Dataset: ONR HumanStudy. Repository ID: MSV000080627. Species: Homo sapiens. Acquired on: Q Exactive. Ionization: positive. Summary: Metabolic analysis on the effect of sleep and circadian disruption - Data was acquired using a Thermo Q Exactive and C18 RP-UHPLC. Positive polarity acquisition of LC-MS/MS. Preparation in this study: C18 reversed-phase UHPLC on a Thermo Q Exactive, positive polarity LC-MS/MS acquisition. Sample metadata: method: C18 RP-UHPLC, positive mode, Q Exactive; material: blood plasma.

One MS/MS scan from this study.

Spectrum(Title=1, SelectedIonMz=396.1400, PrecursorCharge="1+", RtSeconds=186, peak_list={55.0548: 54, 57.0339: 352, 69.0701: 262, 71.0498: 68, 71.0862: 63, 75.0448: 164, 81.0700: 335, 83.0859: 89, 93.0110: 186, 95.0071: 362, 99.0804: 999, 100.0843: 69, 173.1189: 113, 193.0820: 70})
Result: Small ions: 83.0859 C6H11+, 81.0700 C6H9+, 75.0448 C3H7O2+, 71.0862 C5H11+, 71.0498 C4H7O+, 69.0701 C5H9+, 57.0339 C3H5O+, 55.0548 C4H7+.
